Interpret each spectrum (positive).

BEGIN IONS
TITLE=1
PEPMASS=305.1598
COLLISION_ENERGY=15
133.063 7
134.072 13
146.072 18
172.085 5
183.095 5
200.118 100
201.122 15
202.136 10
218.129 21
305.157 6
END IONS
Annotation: Ranked ion formulas (unconfirmed): C15H21N4O3+ (score 0.41, explains 71%). RT = 5.3 min

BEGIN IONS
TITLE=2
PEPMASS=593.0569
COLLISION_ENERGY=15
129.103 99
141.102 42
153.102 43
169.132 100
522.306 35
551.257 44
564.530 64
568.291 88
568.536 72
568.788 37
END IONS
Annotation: By mass alone: 141.102 C7H13N2O+. The spectrum may be mixed. RT = 4.7 min

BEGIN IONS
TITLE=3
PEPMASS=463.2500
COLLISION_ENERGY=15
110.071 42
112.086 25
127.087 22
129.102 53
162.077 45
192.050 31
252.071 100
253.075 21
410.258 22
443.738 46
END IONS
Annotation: By mass alone: 127.087 C6H11N2O+. The spectrum may be mixed. RT = 5.2 min

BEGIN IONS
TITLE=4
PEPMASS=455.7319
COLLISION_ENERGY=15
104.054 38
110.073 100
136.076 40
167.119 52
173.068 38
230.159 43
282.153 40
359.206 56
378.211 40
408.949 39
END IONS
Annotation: By mass alone: 167.119 C9H15N2O+, 136.076 C8H10NO+. The spectrum may be mixed. RT = 5.5 min

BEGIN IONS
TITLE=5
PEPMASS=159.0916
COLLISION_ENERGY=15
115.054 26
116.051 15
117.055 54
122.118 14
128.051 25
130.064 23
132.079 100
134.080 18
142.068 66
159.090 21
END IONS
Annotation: Ion formula C10H11N2+; adduct and structure open. A better scan would help confirm this. Some main peaks are unassigned, so the spectrum may be mixed. RT = 4.5 min

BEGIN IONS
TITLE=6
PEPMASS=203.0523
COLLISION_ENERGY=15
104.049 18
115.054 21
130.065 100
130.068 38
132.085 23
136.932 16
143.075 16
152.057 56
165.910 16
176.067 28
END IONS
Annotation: Ion formula probably C6H12NaO6+. May be an in-source fragment. Some main peaks are unassigned, so the spectrum may be mixed. RT = 2.4 min

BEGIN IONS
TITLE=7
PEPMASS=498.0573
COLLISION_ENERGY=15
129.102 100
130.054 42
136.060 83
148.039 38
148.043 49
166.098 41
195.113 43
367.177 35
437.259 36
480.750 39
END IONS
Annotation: No confident match or formula. The spectrum may be mixed. RT = 5.5 min

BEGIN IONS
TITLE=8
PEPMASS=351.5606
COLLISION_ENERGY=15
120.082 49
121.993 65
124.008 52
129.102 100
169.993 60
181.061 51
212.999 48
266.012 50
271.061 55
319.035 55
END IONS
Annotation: By mass alone: 120.082 C8H10N+. RT = 4.6 min

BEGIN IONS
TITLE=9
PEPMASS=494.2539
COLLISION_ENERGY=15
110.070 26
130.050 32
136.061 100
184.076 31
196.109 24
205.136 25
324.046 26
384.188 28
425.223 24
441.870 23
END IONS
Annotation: By mass alone: 130.050 C5H8NO3+. The spectrum may be mixed. RT = 5.5 min

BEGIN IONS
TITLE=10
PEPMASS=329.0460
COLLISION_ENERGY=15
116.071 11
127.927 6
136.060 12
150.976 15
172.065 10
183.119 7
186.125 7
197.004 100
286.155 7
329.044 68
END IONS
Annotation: Precursor loses C5H8O4 to 197.004. By mass alone: 116.071 C5H10NO2+. RT = 3.4 min

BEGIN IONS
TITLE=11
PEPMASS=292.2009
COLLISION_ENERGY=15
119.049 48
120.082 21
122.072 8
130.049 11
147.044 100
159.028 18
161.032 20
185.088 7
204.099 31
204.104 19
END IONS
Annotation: Ion formula probably C16H26N3O2+. A better scan would help confirm this. (p = 0.71). RT = 3.2 min.
Fragment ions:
- 147.044: C9H7O2+
- 119.049: C8H7O+
Structure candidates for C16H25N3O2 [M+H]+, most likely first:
- 10% p-Coumaroyl spermidine, NCCCNCCCCNC(=O)C=Cc1ccc(O)cc1
- 3% NCCCCNCCCNC(=O)C=Cc1ccc(O)cc1 (in silico)
- 87% not listed

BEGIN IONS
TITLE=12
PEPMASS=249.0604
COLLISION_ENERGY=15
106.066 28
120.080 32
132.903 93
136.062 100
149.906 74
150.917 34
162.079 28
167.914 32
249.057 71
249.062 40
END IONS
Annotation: No confident match or formula. RT = 4.4 min

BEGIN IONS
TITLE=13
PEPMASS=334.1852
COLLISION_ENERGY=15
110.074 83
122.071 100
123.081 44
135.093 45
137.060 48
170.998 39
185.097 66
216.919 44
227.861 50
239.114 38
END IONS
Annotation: By mass alone: 122.071 C6H8N3+. RT = 4.2 min

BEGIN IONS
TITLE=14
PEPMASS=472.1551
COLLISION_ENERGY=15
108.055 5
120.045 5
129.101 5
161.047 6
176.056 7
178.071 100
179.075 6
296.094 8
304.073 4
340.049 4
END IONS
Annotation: Tentatively 10-Formyldihydrofolate, Nc1nc2c(c(=O)[nH]1)N=C(CN(C=O)c1ccc(C(=O)NC(CCC(=O)O)C(=O)O)cc1)CN2 (C20H21N7O7, [M+H]+). (p = 0.63). RT = 5.0 min.
Fragment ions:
- 304.073: C17H10N3O3+
- 178.071: C6H12NO5+
- 120.045: C7H6NO+
- 108.055: C5H6N3+
Structure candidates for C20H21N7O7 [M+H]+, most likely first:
- 63% 10-Formyldihydrofolate, Nc1nc2c(c(=O)[nH]1)N=C(CN(C=O)c1ccc(C(=O)NC(CCC(=O)O)C(=O)O)cc1)CN2
- 11% Nc1nc2c(c(=O)[nH]1)N=C(CNc1ccc(C(=O)NC(CCC(=O)OC=O)C(=O)O)cc1)CN2
- 9% Nc1nc2c(c(=O)[nH]1)N(C=O)C(CNc1ccc(C(=O)NC(CCC(=O)O)C(=O)O)cc1)C=N2
- 17% not listed

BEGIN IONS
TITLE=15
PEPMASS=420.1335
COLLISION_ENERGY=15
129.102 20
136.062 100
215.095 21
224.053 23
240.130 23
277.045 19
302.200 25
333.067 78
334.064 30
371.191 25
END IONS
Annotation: No annotation. RT = 3.8 min

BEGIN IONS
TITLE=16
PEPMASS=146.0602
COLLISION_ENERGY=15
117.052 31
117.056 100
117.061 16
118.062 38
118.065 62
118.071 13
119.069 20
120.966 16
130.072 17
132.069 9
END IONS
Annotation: Ion formula C9H8NO+; adduct and structure open. A better scan would help confirm this. RT = 3.5 min

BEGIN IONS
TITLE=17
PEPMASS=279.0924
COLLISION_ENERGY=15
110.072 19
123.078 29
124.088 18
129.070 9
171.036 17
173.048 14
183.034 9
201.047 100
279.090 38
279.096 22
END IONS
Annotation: Tentatively Triphenylphosphine oxide, O=P(c1ccccc1)(c1ccccc1)c1ccccc1 (C18H15OP, [M+H]+). (p = 0.58). RT = 3.8 min.
Fragment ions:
- 279.096: C18H16OP+ (precursor)
- 279.090: C18H16OP+ (precursor)
- 201.047: C12H10OP+
Structure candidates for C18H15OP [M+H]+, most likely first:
- 58% Triphenylphosphine oxide, O=P(c1ccccc1)(c1ccccc1)c1ccccc1
- 42% not listed

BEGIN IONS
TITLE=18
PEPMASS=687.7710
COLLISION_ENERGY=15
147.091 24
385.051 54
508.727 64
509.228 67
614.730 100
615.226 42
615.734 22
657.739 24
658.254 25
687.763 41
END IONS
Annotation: Likely multiply charged ion. This ion alone may not settle the call. (p = 0.90) The spectrum may be mixed. RT = 4.9 min

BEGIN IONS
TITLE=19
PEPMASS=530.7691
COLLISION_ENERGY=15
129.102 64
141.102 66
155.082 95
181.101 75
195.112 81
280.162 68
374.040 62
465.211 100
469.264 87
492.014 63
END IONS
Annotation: Likely multiply charged ion. This ion alone may not settle the call. (p = 0.90) The spectrum may be mixed. RT = 5.6 min

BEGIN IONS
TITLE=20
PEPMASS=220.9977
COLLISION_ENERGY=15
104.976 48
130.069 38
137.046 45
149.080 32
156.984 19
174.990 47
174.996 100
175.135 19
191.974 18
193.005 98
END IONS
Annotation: Precursor loses CO to 193.005. RT = 2.8 min

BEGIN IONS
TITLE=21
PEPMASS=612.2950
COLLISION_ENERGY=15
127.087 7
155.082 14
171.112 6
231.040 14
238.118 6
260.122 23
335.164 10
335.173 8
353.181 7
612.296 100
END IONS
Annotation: By mass alone: 127.087 C6H11N2O+. RT = 4.5 min

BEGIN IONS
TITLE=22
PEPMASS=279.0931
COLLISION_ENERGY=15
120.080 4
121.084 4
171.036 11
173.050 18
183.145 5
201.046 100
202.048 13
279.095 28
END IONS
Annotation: [M+H]+ of C18H15OP, probably Triphenylphosphine oxide, O=P(c1ccccc1)(c1ccccc1)c1ccccc1. (p = 0.71) The spectrum may be mixed. RT = 5.3 min.
Fragment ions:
- 279.095: C18H16OP+ (precursor)
- 201.046: C12H10OP+
Structure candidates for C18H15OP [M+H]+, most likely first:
- 71% Triphenylphosphine oxide, O=P(c1ccccc1)(c1ccccc1)c1ccccc1
- 29% not listed

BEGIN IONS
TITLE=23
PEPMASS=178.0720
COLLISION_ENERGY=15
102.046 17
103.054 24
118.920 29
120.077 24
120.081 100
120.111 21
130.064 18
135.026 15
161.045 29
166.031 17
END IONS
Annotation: Ion formula probably C7H8N5O+. A better scan would help confirm this. Some main peaks are unassigned, so the spectrum may be mixed. RT = 5.6 min

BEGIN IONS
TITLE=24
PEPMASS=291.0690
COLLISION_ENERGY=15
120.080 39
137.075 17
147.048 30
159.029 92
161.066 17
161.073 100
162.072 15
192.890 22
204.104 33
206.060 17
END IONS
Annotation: Ion formula probably C10H12N4NaO5+. The call may need more than this one scan. Some main peaks are unassigned, so the spectrum may be mixed. RT = 3.3 min

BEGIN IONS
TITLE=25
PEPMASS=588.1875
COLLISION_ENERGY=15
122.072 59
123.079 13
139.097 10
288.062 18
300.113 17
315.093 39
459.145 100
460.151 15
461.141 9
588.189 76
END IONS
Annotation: Ion C22H34N7O8S2+, likely [M+H]+ of C22H33N7O8S2; structure open. (p = 0.86). RT = 3.7 min.
Fragment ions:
- 588.189: C22H34N7O8S2+ (precursor)
- 459.145: C20H23N6O5S+
- 122.072: C6H8N3+
Structure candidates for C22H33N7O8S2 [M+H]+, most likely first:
- 15% CC(=C(CCO)SSCC(NC(=O)CCC(N)C(=O)O)C(=O)NCC(=O)O)N(C=O)Cc1cnc(C)nc1N (in silico)
- 85% not listed

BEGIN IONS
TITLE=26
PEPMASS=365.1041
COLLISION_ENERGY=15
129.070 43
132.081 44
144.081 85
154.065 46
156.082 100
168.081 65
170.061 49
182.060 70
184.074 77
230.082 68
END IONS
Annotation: By mass alone: 144.081 C10H10N+, 132.081 C9H10N+, 129.070 C10H9+. RT = 3.1 min

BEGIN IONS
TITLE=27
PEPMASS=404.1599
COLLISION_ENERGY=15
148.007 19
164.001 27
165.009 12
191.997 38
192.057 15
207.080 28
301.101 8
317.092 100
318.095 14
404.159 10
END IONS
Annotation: Ranked ion formulas (unconfirmed): C18H27N3NaO4S+ (score 0.11, explains 90%). RT = 4.2 min

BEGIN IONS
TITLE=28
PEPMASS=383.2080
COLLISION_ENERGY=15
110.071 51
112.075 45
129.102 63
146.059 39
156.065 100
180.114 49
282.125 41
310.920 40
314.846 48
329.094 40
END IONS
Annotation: By mass alone: 110.071 C5H8N3+. The spectrum may be mixed. RT = 4.9 min

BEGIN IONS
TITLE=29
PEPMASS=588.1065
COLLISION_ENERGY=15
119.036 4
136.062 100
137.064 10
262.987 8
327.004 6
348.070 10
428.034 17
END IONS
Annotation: [M+H]+ of C17H27N5O14P2; a weak lead is CCOC1OC(COP(=O)(O)OP(=O)(O)OCC2OC(n3cnc4c(N)ncnc43)C(O)C2O)C(O)C1O or something close to it. (p = 0.70). RT = 3.0 min.
Fragment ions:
- 136.062: C5H6N5+
- 119.036: C5H3N4+
Structure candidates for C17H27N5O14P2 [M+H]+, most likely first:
- 70% CCOC1OC(COP(=O)(O)OP(=O)(O)OCC2OC(n3cnc4c(N)ncnc43)C(O)C2O)C(O)C1O
- 3% Nc1ncnc2c1ncn2C1OC(COP(=O)(O)OP(=O)(O)OC2CC(CO)C(O)C(O)C2O)C(O)C1O
- 27% not listed

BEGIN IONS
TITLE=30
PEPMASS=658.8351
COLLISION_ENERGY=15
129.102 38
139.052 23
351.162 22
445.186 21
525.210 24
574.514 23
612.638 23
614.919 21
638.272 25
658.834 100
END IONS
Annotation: Likely multiply charged ion. This ion alone may not settle the call. (p = 0.90) The spectrum may be mixed. RT = 5.4 min

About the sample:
Instrument: Waters SYNAPT G2-S
